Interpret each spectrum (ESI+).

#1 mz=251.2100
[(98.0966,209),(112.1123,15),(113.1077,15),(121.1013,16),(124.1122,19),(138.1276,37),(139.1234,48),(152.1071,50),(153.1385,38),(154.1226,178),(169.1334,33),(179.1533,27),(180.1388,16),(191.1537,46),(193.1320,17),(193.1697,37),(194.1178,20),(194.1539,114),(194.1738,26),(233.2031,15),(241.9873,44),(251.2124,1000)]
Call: Ranked ion formulas (unconfirmed): C15H27N2O+ (score 0.83, explains 81%). If right, neutral C15H26N2O, [M+H]+. If C15H27N2O+: main product ions: 194.1539 C12H20NO+, 154.1226 C9H16NO+, 152.1071 C9H14NO+, 98.0966 C6H12N+. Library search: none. RT = 80.9 min

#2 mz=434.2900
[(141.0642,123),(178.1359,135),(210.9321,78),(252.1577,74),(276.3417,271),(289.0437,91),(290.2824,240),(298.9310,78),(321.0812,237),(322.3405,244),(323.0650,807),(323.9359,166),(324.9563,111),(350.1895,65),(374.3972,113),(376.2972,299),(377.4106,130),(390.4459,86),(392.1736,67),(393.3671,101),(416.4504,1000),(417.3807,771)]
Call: Ion formula probably C25H40NO5+. Much of the strong signal is not assigned to this ion. RT = 81.0 min

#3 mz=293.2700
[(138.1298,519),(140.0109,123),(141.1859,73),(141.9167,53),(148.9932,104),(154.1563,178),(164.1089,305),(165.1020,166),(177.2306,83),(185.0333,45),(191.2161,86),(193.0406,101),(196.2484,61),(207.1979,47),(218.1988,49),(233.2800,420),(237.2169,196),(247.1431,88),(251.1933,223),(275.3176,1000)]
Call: Composition C17H33N4+; not identified further. This scan alone may not settle the call. Much of the strong signal is not assigned to this ion. RT = 81.0 min

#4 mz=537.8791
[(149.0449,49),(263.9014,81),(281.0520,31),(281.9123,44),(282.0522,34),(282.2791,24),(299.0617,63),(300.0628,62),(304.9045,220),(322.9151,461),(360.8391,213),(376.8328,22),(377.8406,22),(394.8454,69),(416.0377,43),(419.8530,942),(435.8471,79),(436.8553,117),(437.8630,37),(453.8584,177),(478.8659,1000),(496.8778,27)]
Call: Reads as inorganic or metal-containing ion. RT = 81.1 min

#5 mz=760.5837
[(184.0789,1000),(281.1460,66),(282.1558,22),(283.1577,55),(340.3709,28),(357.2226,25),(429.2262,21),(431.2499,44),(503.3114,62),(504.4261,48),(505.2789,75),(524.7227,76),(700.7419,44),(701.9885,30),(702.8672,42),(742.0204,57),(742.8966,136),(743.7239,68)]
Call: Composition C42H83NO8P+; not identified further. Much of the strong signal is not assigned to this ion. RT = 81.2 min

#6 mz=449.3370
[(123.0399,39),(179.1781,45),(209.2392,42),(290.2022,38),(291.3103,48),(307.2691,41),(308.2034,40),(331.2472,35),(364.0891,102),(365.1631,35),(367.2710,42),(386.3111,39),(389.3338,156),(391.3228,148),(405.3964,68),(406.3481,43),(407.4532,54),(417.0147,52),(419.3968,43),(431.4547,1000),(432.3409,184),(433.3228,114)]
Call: Ion formula probably C26H45N2O4+. This scan alone may not settle the call. RT = 81.3 min

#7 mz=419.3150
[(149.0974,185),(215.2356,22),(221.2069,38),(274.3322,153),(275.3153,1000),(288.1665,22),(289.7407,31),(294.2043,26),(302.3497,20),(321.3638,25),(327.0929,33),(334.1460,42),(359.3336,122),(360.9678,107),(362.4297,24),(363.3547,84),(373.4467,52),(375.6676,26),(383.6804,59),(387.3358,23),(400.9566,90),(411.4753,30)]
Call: Ion formula probably C26H43O4+. This scan alone may not settle the call. Much of the strong signal is not assigned to this ion. RT = 81.4 min

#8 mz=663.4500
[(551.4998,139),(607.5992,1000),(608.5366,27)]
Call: Composition C42H64O4P+; not identified further. This scan alone may not settle the call. Much of the strong signal is not assigned to this ion. RT = 81.5 min

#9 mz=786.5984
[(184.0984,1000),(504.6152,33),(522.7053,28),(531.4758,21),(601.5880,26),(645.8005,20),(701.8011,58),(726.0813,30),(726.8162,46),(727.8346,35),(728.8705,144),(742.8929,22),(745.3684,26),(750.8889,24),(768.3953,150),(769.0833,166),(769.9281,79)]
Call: Ion formula probably C44H85NO8P+. RT = 81.7 min

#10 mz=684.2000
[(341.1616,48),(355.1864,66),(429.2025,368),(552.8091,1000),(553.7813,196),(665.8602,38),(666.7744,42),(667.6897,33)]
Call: Reads as siloxane background ion. This scan alone may not settle the call. RT = 81.8 min

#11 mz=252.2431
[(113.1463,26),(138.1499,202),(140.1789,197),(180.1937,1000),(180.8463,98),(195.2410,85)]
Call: Composition C15H30N3+; not identified further. This scan alone may not settle the call. Much of the strong signal is not assigned to this ion. RT = 81.9 min

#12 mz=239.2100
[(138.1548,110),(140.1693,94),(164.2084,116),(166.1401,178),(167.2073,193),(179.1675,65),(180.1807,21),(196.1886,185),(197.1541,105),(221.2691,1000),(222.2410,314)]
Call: Composition C14H27N2O+; not identified further. This scan alone may not settle the call. Much of the strong signal is not assigned to this ion. RT = 81.9 min

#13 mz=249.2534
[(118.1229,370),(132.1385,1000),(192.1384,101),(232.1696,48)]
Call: Low-mass fragments fit 132.1385 C7H18NO+, 118.1229 C6H16NO+. No formula scored well. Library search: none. RT = 81.9 min

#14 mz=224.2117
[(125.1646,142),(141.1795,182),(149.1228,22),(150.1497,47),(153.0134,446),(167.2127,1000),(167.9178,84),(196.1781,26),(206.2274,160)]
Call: Composition C13H26N3+; not identified further. This scan alone may not settle the call. Much of the strong signal is not assigned to this ion. RT = 81.9 min

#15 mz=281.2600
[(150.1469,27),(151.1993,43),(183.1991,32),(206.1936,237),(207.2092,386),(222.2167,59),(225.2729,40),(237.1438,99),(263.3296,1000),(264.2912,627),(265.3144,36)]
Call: Ion formula probably C17H33N2O+. This scan alone may not settle the call. Much of the strong signal is not assigned to this ion. RT = 82.1 min

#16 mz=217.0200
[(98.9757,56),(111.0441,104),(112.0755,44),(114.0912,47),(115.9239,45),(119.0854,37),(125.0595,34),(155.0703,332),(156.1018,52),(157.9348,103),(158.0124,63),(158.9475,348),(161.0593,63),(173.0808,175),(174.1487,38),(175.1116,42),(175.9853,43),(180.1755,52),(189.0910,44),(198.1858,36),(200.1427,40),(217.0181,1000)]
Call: No formula scored well. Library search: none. RT = 82.1 min

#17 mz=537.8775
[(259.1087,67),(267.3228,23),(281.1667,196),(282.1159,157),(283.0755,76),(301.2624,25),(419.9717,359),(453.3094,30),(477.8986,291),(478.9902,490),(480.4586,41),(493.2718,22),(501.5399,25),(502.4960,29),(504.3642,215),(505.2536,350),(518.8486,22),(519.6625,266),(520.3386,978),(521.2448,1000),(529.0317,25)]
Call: Reads as inorganic or metal-containing ion. This scan alone may not settle the call. RT = 82.2 min

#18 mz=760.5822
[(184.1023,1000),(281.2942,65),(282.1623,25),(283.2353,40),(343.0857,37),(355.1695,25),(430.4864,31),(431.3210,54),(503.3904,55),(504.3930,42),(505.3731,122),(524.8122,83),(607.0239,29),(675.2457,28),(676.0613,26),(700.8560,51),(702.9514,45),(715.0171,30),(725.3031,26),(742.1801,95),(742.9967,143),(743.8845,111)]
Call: Ion formula probably C42H83NO8P+. This scan alone may not settle the call. RT = 82.3 min

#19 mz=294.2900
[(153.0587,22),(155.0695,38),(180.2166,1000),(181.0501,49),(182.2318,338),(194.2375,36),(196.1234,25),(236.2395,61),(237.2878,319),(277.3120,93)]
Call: Composition C18H36N3+; not identified further. This scan alone may not settle the call. Much of the strong signal is not assigned to this ion. RT = 82.5 min

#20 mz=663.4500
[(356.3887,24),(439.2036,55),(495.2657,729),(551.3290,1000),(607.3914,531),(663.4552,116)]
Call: Neutral losses: C4H8 to 607.3914. Peaks explained: 607.3914 C38H56O4P+, 551.3290 C34H48O4P+, 495.2657 C30H40O4P+, 439.2036 C26H32O4P+. Likely Tris(2,4-di-tert-butylphenyl)phosphate, CC(C)(C)c1ccc(OP(=O)(Oc2ccc(C(C)(C)C)cc2C(C)(C)C)Oc2ccc(C(C)(C)C)cc2C(C)(C)C)c(C(C)(C)C)c1 (C42H63O4P, [M+H]+). Class: Organic phosphoric acids and derivatives. RT = 82.6 min.
Structure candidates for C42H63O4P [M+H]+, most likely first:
- 0.80 Tris(2,4-di-tert-butylphenyl)phosphate, CC(C)(C)c1ccc(OP(=O)(Oc2ccc(C(C)(C)C)cc2C(C)(C)C)Oc2ccc(C(C)(C)C)cc2C(C)(C)C)c(C(C)(C)C)c1
- 0.04 tris(3,5-ditert-butylphenyl) phosphate, CC(C)(C)c1cc(OP(=O)(Oc2cc(C(C)(C)C)cc(C(C)(C)C)c2)Oc2cc(C(C)(C)C)cc(C(C)(C)C)c2)cc(C(C)(C)C)c1
- 0.16 other

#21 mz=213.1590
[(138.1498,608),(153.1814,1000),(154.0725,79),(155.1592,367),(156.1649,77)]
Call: Composition C11H21N2O2+; not identified further. This scan alone may not settle the call. Much of the strong signal is not assigned to this ion. RT = 82.7 min

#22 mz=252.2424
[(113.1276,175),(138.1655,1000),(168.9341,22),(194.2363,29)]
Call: Composition C15H30N3+; not identified further. This scan alone may not settle the call. Much of the strong signal is not assigned to this ion. RT = 83.0 min

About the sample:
Organism: Homo sapiens
Mass spectrometer: LTQ Orbitrap Velos
Treatment: icMERS-CoV infection
Time: 12 h
Material: primary human airway epithelial cells
Method: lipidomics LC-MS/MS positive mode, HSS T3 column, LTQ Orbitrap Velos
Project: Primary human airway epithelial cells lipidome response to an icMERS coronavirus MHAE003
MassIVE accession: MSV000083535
